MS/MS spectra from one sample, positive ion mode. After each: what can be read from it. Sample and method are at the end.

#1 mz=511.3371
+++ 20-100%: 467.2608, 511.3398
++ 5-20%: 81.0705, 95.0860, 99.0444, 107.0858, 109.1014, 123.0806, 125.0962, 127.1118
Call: Tentative composition C30H48NaO5+. Confidence 0.62. Elutes at 5.1 min.
Annotated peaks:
  81.0705 C6H9+
  95.0860 C7H11+
  99.0444 C5H7O2+
  107.0858 C8H11+
  109.1014 C8H13+
  125.0962 C8H13O+
  127.1118 C8H15O+
  511.3398 C30H48NaO5+ precursor

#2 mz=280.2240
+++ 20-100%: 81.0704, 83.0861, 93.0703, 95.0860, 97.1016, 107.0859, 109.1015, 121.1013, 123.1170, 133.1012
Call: Tentatively the lipid FA 12:0 amide of isopropanolamine (C15H31NO2, [M+Na]+). Another ion of the same compound would help confirm this. Confidence 0.71. Elutes at 5.1 min.
Annotated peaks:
  81.0704 C6H9+
  83.0861 C6H11+
  93.0703 C7H9+
  95.0860 C7H11+
  97.1016 C7H13+
  107.0859 C8H11+
  109.1015 C8H13+
  121.1013 C9H13+
  123.1170 C9H15+
  133.1012 C10H13+

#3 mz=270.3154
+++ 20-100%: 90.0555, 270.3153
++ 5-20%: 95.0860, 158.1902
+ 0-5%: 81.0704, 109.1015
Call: Composition C18H40N+; not identified further. Elutes at 5.2 min.

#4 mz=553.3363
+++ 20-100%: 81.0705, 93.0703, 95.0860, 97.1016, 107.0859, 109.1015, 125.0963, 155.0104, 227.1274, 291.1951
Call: Formula candidates: C30H49O9+ 0.83. Assuming C30H49O9+: peaks explained: 291.1951 C18H27O3+, 227.1274 C12H19O4+, 125.0963 C8H13O+, 109.1015 C8H13+, 107.0859 C8H11+, 97.1016 C7H13+, 95.0860 C7H11+, 93.0703 C7H9+, 81.0705 C6H9+. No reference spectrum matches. Elutes at 5.1 min.

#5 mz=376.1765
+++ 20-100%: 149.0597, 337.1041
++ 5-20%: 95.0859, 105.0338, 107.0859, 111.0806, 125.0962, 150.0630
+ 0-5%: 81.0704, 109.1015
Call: Likely Triethylene glycol dibenzoate, O=C(OCCOCCOCCOC(=O)c1ccccc1)c1ccccc1 (C20H22O6, [M+NH4]+). Class: Benzene and substituted derivatives. Confidence 0.86. Elutes at 5.1 min.
Chance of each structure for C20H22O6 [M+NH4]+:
  Triethylene glycol dibenzoate, O=C(OCCOCCOCCOC(=O)c1ccccc1)c1ccccc1 (0.86)
  something else (0.14)
Annotated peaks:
  81.0704 C6H9+
  95.0859 C7H11+
  105.0338 C7H5O+ benzoyl
  107.0859 C8H11+
  109.1015 C8H13+
  111.0806 C7H11O+
  125.0962 C8H13O+
  149.0597 C9H9O2+ (piece *CCOC(=O)c1ccccc1)

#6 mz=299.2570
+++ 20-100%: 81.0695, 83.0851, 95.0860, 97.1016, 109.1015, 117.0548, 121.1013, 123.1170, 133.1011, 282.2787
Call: Composition C18H35O3+; not identified further. This scan alone may not settle the call. Confidence 0.97. Elutes at 5.1 min.
Annotated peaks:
  81.0695 C6H9+
  83.0851 C6H11+
  95.0860 C7H11+
  97.1016 C7H13+
  109.1015 C8H13+
  117.0548 C5H9O3+
  121.1013 C9H13+
  123.1170 C9H15+
  133.1011 C10H13+

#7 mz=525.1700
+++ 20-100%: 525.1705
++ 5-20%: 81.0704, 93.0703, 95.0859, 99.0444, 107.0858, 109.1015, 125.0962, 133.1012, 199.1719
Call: Fragments with one fitting formula: 133.1012 C10H13+, 125.0962 C8H13O+, 109.1015 C8H13+, 107.0858 C8H11+, 99.0444 C5H7O2+, 95.0859 C7H11+, 93.0703 C7H9+, 81.0704 C6H9+. Formula candidates: C35H25O5+ 0.36. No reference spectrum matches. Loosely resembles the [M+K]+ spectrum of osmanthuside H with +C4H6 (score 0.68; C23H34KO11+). Elutes at 5.1 min.

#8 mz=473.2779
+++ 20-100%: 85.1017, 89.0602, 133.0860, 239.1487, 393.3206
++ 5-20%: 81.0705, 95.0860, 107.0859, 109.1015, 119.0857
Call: Tentative composition C21H45O9S+. Another ion of the same compound would help confirm this. Confidence 0.58. Elutes at 5.2 min.
Annotated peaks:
  81.0705 C6H9+
  85.1017 C6H13+
  89.0602 C4H9O2+
  95.0860 C7H11+
  107.0859 C8H11+
  109.1015 C8H13+
  119.0857 C9H11+
  133.0860 C6H13O3+
  239.1487 C10H23O6+
  393.3206 C21H45O6+

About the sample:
Sample origin: Homo sapiens
Mass spectrometer: Q Exactive
Run details: material: skin swab
Project: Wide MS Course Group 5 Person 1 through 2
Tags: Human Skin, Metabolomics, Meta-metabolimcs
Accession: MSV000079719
